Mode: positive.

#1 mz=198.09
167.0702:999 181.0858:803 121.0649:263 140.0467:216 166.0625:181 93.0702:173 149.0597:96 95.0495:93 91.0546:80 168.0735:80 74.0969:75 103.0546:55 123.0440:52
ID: Fragments with one fitting formula: 103.0546 C8H7+, 95.0495 C6H7O+, 93.0702 C7H9+, 91.0546 C7H7+, 74.0969 C4H12N+. No confident formula. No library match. Elutes at 1.6 min.

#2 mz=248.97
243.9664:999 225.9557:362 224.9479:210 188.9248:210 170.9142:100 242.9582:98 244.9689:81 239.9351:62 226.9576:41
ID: Likely inorganic or metal-containing ion. Elutes at 0.9 min.

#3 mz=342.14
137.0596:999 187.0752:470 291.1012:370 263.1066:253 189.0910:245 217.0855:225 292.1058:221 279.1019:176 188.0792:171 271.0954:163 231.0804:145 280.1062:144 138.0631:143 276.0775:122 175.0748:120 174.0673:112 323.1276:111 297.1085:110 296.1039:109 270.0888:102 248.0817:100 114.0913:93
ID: Tentative composition C20H21O5+. What was isolated is the M+1 isotope of that ion. Elutes at 2.0 min.

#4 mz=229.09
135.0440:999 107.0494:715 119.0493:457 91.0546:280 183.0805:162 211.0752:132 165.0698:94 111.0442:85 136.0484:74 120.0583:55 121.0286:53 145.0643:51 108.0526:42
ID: Fragments with one fitting formula: 107.0494 C7H7O+, 91.0546 C7H7+. Often a marker: 91.0546 (benzyl or tropylium); isomers are possible. No confident formula. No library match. Elutes at 1.9 min.

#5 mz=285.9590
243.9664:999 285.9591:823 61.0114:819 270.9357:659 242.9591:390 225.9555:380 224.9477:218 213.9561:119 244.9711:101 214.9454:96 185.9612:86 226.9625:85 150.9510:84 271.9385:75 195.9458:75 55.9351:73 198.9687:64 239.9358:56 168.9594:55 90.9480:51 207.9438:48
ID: Likely inorganic or metal-containing ion. Elutes at 0.9 min.

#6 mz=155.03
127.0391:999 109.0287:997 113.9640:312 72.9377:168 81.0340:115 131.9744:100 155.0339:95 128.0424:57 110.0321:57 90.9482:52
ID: No confident formula. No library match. Elutes at 0.9 min.

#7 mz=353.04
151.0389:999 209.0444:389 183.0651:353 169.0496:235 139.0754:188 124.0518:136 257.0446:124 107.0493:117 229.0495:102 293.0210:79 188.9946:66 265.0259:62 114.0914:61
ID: No confident formula. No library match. Elutes at 1.6 min.

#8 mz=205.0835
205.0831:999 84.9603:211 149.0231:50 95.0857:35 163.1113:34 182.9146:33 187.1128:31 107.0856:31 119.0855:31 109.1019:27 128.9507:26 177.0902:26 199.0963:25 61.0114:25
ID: Fragments with one fitting formula: 119.0855 C9H11+, 109.1019 C8H13+, 107.0856 C8H11+, 95.0857 C7H11+. No confident formula. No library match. Elutes at 1.9 min.

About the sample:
Species: Euphorbiaceae
Mass spectrometer: Q-Exactive Plus
Preparation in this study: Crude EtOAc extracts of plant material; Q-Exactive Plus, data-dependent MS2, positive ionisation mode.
Run details: material: plant crude extract; method: Q-Exactive Plus, ddMS2, positive mode; setting: New Caledonia; extract: ethyl acetate
Title: New Caledonian Euphorbiaceae part1
Keywords: euphorbiaceae, new-caledonia
MassIVE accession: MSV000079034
